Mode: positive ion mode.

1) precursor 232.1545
61.913 = 0.07
91.888 = 0.11
97.065 = 0.08 <C6H9O+>
104.904 = 0.08
135.081 = 0.09 <C9H11O+>
153.091 = 0.14 <C9H13O2+>
164.930 = 0.29
170.118 = 1.00 <C9H16NO2+>
208.955 = 0.18
222.127 = 0.08
Identity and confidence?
Ion formula C11H22NO4+; adduct and structure open. A better scan would help confirm this. (p = 0.98). Elutes at 145 s.

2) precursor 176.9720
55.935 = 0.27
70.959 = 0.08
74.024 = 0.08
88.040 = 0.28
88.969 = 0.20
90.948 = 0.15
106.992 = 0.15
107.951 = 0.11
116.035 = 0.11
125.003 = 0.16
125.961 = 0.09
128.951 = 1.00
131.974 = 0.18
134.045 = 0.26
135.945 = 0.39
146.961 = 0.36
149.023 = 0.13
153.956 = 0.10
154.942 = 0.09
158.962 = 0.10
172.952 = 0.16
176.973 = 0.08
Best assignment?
Reads as inorganic or metal-containing ion. (p = 0.80). Elutes at 121 s.

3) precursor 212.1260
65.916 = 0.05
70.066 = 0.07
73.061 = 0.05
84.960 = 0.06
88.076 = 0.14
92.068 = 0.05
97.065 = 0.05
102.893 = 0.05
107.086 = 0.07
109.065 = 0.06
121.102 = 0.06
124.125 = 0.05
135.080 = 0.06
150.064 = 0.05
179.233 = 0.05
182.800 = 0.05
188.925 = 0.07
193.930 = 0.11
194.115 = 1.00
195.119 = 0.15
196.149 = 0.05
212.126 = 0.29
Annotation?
Precursor loses H2O to 194.115. Small ions: 88.076 C4H10NO+. Formula candidates: C9H19NNaO3+ (score 0.13, explains 44%). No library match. Elutes at 145 s.

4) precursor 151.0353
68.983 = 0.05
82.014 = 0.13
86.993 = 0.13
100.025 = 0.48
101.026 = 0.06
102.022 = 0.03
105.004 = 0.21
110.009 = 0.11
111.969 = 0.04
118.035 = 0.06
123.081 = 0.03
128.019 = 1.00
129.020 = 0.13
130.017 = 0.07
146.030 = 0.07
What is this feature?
Likely magnesium adduct ion: MgC5H7N2O2+. (p = 0.79). Elutes at 144 s.

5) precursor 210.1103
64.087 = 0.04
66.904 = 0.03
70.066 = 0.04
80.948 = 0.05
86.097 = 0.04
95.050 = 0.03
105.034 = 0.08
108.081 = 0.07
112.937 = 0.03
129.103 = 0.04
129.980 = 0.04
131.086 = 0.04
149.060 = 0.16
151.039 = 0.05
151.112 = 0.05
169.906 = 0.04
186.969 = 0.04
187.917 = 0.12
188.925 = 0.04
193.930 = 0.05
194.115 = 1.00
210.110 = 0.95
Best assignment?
Ion formula C9H17NNaO3+; adduct and structure open. Another ion of the same compound would help confirm this. Elutes at 149 s.

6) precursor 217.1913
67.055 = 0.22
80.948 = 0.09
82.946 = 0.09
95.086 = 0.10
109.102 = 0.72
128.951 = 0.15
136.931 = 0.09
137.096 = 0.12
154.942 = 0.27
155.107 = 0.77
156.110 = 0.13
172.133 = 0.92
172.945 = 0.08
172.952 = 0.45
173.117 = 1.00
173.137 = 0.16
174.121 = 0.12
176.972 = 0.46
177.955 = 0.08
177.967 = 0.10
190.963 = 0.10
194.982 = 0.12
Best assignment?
Ion formula probably C11H25N2O2+. Another ion of the same compound would help confirm this. Some main peaks are unassigned, so the spectrum may be mixed. Elutes at 138 s.

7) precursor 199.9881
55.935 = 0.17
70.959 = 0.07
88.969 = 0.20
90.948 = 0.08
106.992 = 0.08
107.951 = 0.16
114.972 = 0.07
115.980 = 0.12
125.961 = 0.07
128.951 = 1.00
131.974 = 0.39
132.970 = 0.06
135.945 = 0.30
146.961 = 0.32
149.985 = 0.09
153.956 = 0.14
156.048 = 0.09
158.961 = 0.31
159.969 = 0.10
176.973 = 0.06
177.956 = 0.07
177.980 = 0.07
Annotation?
Reads as inorganic or metal-containing ion. (p = 0.80). Elutes at 126 s.

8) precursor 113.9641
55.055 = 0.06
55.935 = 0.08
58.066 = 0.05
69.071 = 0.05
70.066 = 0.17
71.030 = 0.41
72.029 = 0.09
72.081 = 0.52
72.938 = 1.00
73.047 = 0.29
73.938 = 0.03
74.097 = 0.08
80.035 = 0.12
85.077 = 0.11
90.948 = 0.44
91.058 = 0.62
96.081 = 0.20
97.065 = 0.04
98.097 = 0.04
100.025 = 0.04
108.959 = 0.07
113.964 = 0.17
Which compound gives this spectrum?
Likely iron adduct ion: FeC2H4NO+. (p = 0.97). Elutes at 144 s.

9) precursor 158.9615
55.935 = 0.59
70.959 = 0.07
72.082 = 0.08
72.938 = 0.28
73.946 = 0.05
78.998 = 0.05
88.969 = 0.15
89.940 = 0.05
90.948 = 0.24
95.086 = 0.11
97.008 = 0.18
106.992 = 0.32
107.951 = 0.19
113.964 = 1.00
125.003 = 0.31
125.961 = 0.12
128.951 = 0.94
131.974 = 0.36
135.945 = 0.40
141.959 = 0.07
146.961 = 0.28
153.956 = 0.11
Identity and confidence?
Reads as inorganic or metal-containing ion. (p = 0.80). Elutes at 136 s.

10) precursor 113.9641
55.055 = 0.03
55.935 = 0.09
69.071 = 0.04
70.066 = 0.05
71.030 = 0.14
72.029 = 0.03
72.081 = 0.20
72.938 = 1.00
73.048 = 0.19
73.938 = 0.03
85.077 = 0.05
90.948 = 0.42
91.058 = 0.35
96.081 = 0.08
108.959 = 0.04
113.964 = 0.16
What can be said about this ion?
Likely iron adduct ion: FeC2H4NO+. (p = 0.97). Elutes at 121 s.

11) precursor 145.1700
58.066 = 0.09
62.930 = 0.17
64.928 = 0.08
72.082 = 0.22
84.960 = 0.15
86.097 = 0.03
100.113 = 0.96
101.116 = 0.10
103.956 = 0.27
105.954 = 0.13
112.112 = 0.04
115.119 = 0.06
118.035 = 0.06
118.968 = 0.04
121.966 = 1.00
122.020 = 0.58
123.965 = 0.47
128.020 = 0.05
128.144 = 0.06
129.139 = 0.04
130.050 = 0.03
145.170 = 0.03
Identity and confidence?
C8H21N2+; most likely C8H20N2 as [M+H]+. No structure assigned. Some main peaks are unassigned, so the spectrum may be mixed. Elutes at 128 s.

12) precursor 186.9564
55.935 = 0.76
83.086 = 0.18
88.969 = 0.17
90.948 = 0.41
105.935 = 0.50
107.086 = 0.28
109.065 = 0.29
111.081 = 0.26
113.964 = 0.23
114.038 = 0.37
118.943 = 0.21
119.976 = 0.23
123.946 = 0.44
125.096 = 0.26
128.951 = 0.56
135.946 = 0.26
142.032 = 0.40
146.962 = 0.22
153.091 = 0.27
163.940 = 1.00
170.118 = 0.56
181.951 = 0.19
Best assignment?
Reads as inorganic or metal-containing ion. (p = 0.80). Elutes at 137 s.

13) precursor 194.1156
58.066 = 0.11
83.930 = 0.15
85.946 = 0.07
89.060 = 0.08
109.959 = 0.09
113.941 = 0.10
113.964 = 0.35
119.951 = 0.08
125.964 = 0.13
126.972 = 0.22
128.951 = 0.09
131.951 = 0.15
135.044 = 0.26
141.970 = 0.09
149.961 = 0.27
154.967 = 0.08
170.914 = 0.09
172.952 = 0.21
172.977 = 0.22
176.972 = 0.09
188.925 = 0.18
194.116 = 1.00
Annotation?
Reads as inorganic or metal-containing ion. A better scan would help confirm this. (p = 0.78). Elutes at 139 s.

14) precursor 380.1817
72.081 = 0.23 <C4H10N+>
120.081 = 0.16 <C8H10N+>
127.087 = 0.09 <C6H11N2O+>
142.086 = 0.12 <C7H12NO2+>
166.086 = 0.16 <C9H12NO2+>
169.097 = 0.05 <C8H13N2O2+>
187.108 = 1.00 <C8H15N2O3+>
188.111 = 0.07
215.103 = 0.18 <C9H15N2O4+>
What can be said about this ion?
Tentatively Asp-Val-Phe, CC(C)C(NC(=O)C(N)CC(=O)O)C(=O)NC(Cc1ccccc1)C(=O)O or a related isomer (C18H25N3O6, [M+H]+). Likely class: Polypeptides. (p = 0.67). Elutes at 152 s.
Candidates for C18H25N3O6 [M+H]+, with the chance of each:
- Asp-Val-Phe, CC(C)C(NC(=O)C(N)CC(=O)O)C(=O)NC(Cc1ccccc1)C(=O)O, p=0.67
- something else, p=0.33

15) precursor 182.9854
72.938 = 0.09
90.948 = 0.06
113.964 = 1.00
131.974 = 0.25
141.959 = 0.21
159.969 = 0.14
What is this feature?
Reads as inorganic or metal-containing ion. (p = 0.80). Elutes at 138 s.

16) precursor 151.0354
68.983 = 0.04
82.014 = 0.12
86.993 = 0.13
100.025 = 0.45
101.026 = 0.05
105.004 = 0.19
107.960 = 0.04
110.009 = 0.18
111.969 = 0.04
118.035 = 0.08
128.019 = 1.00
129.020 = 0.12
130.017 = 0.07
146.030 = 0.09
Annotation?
Likely magnesium adduct ion: MgC5H7N2O2+. (p = 0.79). Elutes at 123 s.

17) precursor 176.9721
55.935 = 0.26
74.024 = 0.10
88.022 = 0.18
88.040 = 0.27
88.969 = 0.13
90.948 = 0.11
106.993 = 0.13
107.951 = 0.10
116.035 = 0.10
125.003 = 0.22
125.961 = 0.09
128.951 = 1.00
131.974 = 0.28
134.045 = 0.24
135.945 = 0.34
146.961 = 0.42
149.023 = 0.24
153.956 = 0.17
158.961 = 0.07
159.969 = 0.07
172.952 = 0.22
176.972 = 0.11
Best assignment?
Reads as inorganic or metal-containing ion. (p = 0.80). Elutes at 142 s.

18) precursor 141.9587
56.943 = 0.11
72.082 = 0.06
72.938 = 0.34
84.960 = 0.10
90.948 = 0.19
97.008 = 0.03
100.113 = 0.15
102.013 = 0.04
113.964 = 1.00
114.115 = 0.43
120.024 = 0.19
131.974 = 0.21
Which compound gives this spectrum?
Reads as inorganic or metal-containing ion. (p = 0.80). Elutes at 122 s.

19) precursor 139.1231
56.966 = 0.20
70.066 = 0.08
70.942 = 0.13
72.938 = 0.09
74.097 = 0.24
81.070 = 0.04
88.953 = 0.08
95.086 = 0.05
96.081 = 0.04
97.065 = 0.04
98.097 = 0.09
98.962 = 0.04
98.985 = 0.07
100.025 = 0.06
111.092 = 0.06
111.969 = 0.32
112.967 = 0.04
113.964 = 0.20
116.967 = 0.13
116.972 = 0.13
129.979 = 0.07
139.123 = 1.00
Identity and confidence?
Ion formula probably C8H15N2+. This spectrum alone may not be enough to confirm it. Elutes at 146 s.

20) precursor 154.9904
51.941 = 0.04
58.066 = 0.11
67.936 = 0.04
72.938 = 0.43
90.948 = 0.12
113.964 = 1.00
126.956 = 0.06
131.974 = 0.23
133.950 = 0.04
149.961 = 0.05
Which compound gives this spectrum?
Reads as inorganic or metal-containing ion. (p = 0.80). Elutes at 119 s.

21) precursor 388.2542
70.066 = 0.04
87.045 = 0.04
89.060 = 1.00 <C4H9O2+ (*CCOCCO)>
90.064 = 0.05
133.086 = 0.61 <C6H13O3+ (*CCOCCOCCO)>
134.090 = 0.03
177.112 = 0.13 <C8H17O4+ (*CCOCCOCCOCCO)>
371.227 = 0.15
372.231 = 0.04
Best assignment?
Likely Octaethylene glycol, OCCOCCOCCOCCOCCOCCOCCOCCO (C16H34O9, [M+NH4]+). (p = 0.89). Elutes at 142 s.
Candidates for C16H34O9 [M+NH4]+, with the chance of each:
- Octaethylene glycol, OCCOCCOCCOCCOCCOCCOCCOCCO, p=0.89
- something else, p=0.11

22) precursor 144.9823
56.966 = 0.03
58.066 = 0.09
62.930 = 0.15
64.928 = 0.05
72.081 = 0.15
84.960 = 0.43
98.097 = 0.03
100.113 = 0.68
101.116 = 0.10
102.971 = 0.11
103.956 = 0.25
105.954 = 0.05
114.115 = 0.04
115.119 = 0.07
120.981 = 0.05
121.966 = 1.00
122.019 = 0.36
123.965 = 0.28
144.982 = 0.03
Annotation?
Reads as inorganic or metal-containing ion. (p = 0.80). Elutes at 141 s.

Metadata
Organism or sample type: Homo sapiens
MS platform: Q Exactive
Study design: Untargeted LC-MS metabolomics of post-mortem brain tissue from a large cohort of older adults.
Material: brain tissue
Project: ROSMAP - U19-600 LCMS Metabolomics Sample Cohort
